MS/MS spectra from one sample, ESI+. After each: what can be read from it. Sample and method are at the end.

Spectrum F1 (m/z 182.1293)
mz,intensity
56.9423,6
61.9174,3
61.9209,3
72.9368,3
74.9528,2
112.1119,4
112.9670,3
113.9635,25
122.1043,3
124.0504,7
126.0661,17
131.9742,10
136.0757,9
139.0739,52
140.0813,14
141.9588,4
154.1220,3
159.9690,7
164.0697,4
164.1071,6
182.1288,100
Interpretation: Best ion formula, uncertain: C9H16N3O+. Possibly formed in the source. Confidence 0.63. Retention 3.9 min.

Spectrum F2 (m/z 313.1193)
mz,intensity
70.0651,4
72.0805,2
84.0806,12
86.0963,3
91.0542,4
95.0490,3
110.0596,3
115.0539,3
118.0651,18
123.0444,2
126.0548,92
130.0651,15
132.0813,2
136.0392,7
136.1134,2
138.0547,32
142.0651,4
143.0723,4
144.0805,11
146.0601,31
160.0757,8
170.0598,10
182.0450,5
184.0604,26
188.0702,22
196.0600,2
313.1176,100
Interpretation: Tentatively Calipyridone C, Cc1cc(O)cc(=O)n1C(Cc1c[nH]c2ccccc12)C(=O)O (C17H16N2O4, [M+H]+). Confidence 0.52. Retention 3.8 min.
Possible structures for C17H16N2O4 [M+H]+ (probability): Calipyridone C, Cc1cc(O)cc(=O)n1C(Cc1c[nH]c2ccccc12)C(=O)O (52%) | not listed (48%)

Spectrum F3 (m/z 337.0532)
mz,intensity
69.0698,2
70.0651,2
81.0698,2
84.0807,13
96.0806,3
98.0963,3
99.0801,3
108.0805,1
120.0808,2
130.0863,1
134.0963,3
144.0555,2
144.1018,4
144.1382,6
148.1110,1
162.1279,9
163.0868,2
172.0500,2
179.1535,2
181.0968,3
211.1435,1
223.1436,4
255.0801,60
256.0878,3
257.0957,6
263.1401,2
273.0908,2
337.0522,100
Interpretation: Low-mass fragments fit 98.0963 C6H12N+, 96.0806 C6H10N+, 84.0807 C5H10N+. Often a marker: 84.0807 (lysine or pipecolate immonium); isomers are possible. Retention 3.9 min.

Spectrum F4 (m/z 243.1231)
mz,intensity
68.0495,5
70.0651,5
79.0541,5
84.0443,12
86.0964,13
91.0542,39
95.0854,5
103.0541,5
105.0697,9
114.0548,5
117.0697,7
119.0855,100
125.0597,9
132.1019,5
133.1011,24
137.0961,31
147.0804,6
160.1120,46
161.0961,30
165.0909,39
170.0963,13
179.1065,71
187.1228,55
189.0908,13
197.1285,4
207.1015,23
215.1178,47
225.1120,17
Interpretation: Losses from the precursor: H2O to 225.1120, 2 H2O to 207.1015, 3 H2O to 189.0908, CH2O2 + H2O to 179.1065. Low-mass fragments fit 160.1120 C11H14N+, 119.0855 C9H11+, 91.0542 C7H7+. Often a marker: 91.0542 (benzyl or tropylium); isomers are possible. Retention 3.9 min.

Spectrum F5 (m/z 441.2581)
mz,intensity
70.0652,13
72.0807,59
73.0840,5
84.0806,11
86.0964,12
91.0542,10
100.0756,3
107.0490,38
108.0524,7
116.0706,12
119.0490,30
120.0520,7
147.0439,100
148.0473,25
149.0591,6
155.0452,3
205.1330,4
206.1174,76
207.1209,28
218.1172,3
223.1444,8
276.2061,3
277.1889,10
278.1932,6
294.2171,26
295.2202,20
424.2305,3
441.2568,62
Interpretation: C25H34N3O4+; most likely C25H33N3O4 as [M+H]+. No structure assigned. What was isolated is the M+1 isotope of that ion. Confidence 0.80. Retention 3.8 min.

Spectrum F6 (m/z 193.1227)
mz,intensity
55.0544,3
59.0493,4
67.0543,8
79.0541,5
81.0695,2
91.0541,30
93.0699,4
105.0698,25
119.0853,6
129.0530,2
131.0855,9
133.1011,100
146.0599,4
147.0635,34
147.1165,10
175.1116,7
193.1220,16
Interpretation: Likely Jasmonic acid, CCC=CCC1C(=O)CCC1CC(=O)O (C12H18O3, [M+H-H2O]+). Confidence 0.74. Retention 3.8 min.
Possible structures for C12H18O3 [M+H-H2O]+ (probability): Jasmonic acid, CCC=CCC1C(=O)CCC1CC(=O)O (74%) | not listed (26%)

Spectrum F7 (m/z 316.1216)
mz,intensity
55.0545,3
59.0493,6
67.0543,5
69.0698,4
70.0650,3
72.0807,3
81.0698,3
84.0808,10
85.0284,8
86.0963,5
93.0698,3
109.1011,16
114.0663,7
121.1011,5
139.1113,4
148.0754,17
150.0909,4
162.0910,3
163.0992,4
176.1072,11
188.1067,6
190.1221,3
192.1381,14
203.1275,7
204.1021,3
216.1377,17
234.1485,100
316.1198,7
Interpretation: Tentative formulas, best first: C14H22NO5S+ (score 0.79, explains 96%). The first would be C14H21NO5S as [M+H]+. Low-mass fragments fit 109.1011 C8H13+, 85.0284 C4H5O2+, 84.0808 C5H10N+. Retention 3.9 min.

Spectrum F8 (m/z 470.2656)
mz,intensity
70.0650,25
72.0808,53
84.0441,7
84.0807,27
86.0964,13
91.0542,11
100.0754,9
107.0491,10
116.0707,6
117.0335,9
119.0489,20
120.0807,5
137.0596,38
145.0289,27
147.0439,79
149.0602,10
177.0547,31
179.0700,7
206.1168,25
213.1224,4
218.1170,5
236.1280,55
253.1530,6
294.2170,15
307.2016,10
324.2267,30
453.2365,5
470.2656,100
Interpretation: C26H36N3O5+; most likely C26H35N3O5 as [M+H]+. No structure assigned. A better scan would help confirm this. Confidence 0.73. Retention 3.9 min.

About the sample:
Organism or sample type: Mus musculus
Mass spectrometer: Q Exactive
Study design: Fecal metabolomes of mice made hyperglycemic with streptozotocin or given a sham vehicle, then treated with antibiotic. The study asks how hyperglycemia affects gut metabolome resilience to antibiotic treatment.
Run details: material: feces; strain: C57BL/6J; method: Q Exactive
Project: Hyperglycemic Gut Antibiotic Resilience
Keywords: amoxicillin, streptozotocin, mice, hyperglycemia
